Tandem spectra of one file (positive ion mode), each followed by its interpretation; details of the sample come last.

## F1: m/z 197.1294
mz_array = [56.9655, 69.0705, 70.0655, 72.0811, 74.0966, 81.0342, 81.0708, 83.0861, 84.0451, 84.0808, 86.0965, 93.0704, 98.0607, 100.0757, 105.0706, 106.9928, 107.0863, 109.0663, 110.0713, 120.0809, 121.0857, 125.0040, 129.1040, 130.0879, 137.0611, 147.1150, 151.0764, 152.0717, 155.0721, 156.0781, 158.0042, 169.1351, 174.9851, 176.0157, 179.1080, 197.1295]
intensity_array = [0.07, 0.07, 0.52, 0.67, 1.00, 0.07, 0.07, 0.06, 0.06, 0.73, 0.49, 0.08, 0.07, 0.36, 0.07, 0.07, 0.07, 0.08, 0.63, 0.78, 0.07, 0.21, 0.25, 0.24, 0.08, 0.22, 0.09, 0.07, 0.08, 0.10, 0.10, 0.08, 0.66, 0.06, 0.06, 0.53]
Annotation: Likely formula C10H16N2O2 ([M+H]+, ion C10H17N2O2+). (p = 0.73). RT = 75 s

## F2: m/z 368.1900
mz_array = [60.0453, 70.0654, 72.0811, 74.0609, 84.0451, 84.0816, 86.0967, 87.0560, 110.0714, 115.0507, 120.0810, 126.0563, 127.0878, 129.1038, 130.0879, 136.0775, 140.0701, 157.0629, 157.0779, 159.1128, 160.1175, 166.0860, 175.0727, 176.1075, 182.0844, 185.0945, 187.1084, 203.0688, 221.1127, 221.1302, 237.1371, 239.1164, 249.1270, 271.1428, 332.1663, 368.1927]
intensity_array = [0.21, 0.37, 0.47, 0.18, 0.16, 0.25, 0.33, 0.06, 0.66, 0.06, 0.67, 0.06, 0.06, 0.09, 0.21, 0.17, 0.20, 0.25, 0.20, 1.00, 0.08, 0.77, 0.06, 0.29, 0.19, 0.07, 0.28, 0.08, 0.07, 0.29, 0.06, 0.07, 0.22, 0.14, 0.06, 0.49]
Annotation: Best ion formula, uncertain: C15H30NO9+. This ion alone may not settle the call. (p = 0.70). RT = 76 s

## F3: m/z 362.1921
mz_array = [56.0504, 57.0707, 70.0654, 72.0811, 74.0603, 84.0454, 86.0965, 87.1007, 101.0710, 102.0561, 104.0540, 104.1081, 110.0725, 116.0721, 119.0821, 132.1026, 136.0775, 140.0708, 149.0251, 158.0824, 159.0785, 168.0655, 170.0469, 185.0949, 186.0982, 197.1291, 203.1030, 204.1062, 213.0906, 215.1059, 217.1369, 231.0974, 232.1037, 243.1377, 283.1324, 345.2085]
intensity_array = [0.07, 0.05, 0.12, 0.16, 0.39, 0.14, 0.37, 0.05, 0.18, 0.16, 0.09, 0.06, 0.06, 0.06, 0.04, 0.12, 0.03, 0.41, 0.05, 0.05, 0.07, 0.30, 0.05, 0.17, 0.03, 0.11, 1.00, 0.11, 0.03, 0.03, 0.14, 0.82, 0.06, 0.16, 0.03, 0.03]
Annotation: [M+H]+ of C15H27N3O7; a weak lead is Thr-Glu-Ile, CCC(C)C(NC(=O)C(CCC(=O)O)NC(=O)C(N)C(C)O)C(=O)O or something close to it. Class: Polypeptides. (p = 0.51). RT = 80 s.
Structure candidates for C15H27N3O7 [M+H]+, most likely first: Thr-Glu-Leu, CC(C)CC(NC(=O)C(CCC(=O)O)NC(=O)C(N)C(C)O)C(=O)O: 0.25; Thr-Glu-Ile, CCC(C)C(NC(=O)C(CCC(=O)O)NC(=O)C(N)C(C)O)C(=O)O: 0.09; other: 0.66

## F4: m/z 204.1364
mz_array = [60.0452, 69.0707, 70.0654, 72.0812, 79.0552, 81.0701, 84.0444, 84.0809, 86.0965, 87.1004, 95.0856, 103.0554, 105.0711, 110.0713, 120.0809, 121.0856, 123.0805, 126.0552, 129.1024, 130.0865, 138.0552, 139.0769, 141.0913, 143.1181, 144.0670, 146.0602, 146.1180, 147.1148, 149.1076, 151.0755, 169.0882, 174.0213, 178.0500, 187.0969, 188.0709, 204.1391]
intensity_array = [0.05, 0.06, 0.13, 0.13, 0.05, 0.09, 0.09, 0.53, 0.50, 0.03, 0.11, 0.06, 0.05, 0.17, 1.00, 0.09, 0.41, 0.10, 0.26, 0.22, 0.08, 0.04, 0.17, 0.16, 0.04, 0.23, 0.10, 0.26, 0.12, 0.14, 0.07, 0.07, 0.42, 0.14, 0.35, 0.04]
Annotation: Best ion formula, uncertain: C13H18NO+. May be an in-source fragment. (p = 0.69). RT = 100 s

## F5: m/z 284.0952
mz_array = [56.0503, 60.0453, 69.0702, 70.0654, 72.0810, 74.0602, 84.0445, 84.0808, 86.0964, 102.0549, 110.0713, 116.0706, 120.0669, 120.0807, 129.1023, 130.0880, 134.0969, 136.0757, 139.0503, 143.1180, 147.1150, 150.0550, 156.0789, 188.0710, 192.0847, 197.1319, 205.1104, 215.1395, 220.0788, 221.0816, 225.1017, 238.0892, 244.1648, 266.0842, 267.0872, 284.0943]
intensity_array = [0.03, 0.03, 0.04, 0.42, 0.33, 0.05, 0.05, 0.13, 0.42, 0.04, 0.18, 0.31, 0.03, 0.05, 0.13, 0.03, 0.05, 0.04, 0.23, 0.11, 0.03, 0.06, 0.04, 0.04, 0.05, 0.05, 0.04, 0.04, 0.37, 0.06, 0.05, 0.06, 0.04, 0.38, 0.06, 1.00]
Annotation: [M+H]+ of C13H17NO4S; best candidate, uncertain: O=C(O)C(CCS)NC(Cc1ccccc1)C(=O)O. (p = 0.67). RT = 109 s.
Structure candidates for C13H17NO4S [M+H]+, most likely first: O=C(O)C(CCS)NC(Cc1ccccc1)C(=O)O: 0.67; other: 0.33

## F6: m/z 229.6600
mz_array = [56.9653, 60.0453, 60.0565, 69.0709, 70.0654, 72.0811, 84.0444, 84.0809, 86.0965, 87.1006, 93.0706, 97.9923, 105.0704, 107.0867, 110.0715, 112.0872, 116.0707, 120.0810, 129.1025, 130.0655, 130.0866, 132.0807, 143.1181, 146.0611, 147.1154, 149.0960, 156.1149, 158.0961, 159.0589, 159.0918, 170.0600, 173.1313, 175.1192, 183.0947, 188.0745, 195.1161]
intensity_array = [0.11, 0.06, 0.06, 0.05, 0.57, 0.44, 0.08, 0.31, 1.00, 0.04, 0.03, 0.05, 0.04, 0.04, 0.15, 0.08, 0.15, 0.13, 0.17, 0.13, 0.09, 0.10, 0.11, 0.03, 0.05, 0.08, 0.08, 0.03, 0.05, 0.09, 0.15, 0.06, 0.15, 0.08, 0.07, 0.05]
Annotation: No annotation. RT = 119 s

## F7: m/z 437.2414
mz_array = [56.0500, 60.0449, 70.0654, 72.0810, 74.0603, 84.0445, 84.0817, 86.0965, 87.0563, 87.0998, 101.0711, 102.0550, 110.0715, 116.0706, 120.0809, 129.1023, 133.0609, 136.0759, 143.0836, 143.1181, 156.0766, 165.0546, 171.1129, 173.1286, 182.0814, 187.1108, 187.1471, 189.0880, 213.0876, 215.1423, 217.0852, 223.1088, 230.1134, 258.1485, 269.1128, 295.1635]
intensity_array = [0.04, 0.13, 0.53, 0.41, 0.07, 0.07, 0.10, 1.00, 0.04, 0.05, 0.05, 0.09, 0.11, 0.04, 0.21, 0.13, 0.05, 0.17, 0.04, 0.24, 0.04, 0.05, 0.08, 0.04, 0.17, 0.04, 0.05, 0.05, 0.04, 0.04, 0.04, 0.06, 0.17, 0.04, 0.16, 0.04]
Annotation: Fragments with one fitting formula: 120.0809 C8H10N+, 102.0550 C4H8NO2+, 86.0965 C5H12N+, 84.0817 C5H10N+, 74.0603 C3H8NO+, 72.0810 C4H10N+, 70.0654 C4H8N+, 60.0449 C2H6NO+. Commonly read as 120.0809 (phenylalanine immonium), 86.0965 (leucine or isoleucine immonium), 70.0654 (proline immonium), though other structures fit. RT = 119 s

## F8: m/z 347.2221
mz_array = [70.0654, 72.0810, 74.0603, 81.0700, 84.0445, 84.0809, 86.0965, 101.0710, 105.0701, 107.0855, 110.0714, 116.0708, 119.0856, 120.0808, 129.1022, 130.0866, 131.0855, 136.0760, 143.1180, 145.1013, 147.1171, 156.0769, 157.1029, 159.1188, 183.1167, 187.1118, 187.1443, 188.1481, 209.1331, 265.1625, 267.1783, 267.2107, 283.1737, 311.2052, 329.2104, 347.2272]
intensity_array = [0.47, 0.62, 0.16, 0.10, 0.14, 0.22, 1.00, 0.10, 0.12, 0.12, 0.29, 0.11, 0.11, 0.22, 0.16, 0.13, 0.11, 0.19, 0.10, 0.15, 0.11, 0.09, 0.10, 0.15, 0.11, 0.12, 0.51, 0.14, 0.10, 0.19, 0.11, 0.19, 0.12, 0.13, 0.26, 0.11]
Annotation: Losses from the precursor: H2O to 329.2104. Fragments with one fitting formula: 145.1013 C11H13+, 120.0808 C8H10N+, 86.0965 C5H12N+, 84.0809 C5H10N+, 84.0445 C4H6NO+, 74.0603 C3H8NO+, 72.0810 C4H10N+, 70.0654 C4H8N+. Commonly read as 120.0808 (phenylalanine immonium), 86.0965 (leucine or isoleucine immonium), 84.0809 (lysine or pipecolate immonium), though other structures fit. RT = 126 s

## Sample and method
Species: Mus musculus
Mass spectrometer: Q Exactive
Health: obstructive sleep apnea model
Method: RPLC positive mode Q Exactive
Medium: high-fat diet
Material: feces
Time: age 11.5 weeks
Genotype: Ldlr knockout
Treatment: intermittent hypoxia and hypercapnia
Title: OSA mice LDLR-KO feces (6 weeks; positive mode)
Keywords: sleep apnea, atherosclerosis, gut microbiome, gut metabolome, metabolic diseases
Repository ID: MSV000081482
